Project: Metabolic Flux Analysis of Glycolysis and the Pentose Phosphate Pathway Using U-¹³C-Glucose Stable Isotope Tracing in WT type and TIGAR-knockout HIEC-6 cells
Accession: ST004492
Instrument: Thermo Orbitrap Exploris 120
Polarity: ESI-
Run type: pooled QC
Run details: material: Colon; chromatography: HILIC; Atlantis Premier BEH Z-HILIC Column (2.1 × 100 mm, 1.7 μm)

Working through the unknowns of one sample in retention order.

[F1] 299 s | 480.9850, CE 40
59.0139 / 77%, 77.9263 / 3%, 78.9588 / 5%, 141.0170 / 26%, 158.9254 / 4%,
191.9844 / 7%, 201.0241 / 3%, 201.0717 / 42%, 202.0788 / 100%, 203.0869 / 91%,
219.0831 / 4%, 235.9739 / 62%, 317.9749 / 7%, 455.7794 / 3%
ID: Probably not a sample metabolite as such: copper adduct ion, CuC16H17NO10Cl-. (p = 0.62)

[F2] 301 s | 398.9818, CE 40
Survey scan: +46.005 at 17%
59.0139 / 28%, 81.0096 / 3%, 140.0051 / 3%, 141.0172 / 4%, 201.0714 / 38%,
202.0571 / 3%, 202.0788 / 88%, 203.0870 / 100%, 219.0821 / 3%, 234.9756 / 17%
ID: Probably not a sample metabolite as such: copper adduct ion, CuC12H16O9S-. (p = 0.55)

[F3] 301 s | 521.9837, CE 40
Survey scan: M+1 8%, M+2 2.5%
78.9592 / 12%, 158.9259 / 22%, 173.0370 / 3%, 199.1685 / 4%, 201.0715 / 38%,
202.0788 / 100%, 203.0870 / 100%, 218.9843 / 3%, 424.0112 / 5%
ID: The ion is C10H15N5O14P3-.

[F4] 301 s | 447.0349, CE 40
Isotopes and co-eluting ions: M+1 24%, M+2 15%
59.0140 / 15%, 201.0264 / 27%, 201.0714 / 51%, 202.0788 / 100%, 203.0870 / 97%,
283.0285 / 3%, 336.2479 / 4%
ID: Low-mass fragments fit 59.0140 C2H3O2-. Ranked ion formulas (unconfirmed): C17H12N4O9P- 0.26. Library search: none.

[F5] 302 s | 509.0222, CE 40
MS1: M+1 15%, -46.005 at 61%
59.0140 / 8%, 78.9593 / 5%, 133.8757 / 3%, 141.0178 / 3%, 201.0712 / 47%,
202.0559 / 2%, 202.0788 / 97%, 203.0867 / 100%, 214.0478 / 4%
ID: Probably not a sample metabolite as such: copper adduct ion, CuC15H18N4O12-. (p = 0.65)

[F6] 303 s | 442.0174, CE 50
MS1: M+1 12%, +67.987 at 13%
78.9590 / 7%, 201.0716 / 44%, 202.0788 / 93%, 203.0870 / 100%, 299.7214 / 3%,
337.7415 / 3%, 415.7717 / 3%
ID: Probably not a sample metabolite as such: copper adduct ion, CuC14H19O12-. (p = 0.54)

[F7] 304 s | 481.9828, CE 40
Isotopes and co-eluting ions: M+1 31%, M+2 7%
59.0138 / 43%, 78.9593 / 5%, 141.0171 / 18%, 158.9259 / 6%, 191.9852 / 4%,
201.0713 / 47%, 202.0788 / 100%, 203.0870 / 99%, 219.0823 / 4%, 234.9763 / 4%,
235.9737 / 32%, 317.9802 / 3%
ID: Probably not a sample metabolite as such: copper adduct ion, CuC15H17NO11S-. (p = 0.55)

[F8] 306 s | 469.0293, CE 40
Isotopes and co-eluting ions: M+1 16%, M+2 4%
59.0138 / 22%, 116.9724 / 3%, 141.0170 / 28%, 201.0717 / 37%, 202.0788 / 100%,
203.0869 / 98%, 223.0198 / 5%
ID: Probably not a sample metabolite as such: copper adduct ion, CuC15H20NO12-. (p = 0.63)

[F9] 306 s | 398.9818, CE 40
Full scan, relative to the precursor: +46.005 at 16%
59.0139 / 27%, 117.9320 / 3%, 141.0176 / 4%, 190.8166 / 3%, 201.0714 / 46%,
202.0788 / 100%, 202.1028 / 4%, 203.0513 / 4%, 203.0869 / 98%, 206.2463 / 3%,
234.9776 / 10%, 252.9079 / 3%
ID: Probably not a sample metabolite as such: copper adduct ion, CuC12H16O9S-. (p = 0.55)

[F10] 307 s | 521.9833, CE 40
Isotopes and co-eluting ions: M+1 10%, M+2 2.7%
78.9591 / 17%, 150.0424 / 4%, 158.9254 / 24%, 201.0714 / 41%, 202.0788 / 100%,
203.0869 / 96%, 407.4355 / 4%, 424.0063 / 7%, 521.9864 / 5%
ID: The ion is C10H15N5O14P3-.

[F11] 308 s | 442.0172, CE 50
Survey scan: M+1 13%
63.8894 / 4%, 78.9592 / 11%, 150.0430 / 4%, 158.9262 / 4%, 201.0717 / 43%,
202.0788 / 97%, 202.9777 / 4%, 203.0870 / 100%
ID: Probably not a sample metabolite as such: copper adduct ion, CuC14H19O12-. (p = 0.54)

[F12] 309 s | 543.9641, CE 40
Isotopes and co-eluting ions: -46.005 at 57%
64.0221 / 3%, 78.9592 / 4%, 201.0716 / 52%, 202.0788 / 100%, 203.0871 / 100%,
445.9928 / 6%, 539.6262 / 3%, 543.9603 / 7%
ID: Best ion formula, uncertain: C10H14N5NaO14P3-. This ion alone may not settle the call.

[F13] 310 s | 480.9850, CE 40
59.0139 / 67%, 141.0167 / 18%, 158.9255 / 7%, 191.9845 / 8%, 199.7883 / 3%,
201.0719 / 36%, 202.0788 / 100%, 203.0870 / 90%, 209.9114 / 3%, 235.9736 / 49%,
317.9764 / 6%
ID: Probably not a sample metabolite as such: copper adduct ion, CuC16H17NO10Cl-. (p = 0.62)

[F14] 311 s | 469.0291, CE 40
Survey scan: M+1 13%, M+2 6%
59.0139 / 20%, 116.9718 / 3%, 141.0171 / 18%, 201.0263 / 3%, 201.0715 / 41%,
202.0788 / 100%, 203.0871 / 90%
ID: Probably not a sample metabolite as such: copper adduct ion, CuC15H20NO12-. (p = 0.63)

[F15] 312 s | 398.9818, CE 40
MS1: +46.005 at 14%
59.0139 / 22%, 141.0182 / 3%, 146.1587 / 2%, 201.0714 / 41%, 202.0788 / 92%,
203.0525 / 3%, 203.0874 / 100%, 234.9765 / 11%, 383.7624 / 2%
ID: Probably not a sample metabolite as such: copper adduct ion, CuC12H16O9S-. (p = 0.55)

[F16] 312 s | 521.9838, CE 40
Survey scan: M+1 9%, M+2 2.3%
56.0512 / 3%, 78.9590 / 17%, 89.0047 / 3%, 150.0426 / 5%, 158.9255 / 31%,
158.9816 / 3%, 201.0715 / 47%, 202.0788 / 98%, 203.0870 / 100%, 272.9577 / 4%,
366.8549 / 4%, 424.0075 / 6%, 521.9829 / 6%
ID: The ion is C10H15N5O14P3-.

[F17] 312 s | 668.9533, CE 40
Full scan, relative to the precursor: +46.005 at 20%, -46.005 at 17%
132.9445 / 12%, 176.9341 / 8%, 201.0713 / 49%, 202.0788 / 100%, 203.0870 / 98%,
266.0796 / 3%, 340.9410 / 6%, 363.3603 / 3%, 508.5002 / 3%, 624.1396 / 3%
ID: Formula: undetermined. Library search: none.

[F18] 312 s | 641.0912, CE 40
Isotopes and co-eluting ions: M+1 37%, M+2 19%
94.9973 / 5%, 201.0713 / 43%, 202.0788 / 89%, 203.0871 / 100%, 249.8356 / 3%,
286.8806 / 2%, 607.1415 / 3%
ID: Ranked ion formulas (unconfirmed): C27H26ClO16- 0.11. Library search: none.

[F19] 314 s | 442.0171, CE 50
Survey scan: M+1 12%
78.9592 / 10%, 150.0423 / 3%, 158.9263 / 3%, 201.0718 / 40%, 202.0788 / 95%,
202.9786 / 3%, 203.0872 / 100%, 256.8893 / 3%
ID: Probably not a sample metabolite as such: copper adduct ion, CuC14H19O12-. (p = 0.54)

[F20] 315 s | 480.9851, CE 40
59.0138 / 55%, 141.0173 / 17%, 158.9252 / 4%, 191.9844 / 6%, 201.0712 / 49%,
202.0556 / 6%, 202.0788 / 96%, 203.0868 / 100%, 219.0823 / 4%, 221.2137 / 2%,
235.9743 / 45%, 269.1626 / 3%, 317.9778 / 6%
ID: Probably not a sample metabolite as such: copper adduct ion, CuC16H17NO10Cl-. (p = 0.62)

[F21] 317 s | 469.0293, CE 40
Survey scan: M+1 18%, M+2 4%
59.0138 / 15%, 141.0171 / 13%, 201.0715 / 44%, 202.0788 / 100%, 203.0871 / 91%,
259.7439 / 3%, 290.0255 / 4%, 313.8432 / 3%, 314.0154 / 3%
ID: Probably not a sample metabolite as such: copper adduct ion, CuC15H20NO12-. (p = 0.63)

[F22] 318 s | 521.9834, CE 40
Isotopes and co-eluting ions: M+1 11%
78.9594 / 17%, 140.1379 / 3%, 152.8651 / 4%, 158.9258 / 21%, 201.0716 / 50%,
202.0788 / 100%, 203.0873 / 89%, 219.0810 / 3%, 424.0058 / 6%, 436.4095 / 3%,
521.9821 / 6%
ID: The ion is C10H15N5O14P3-.
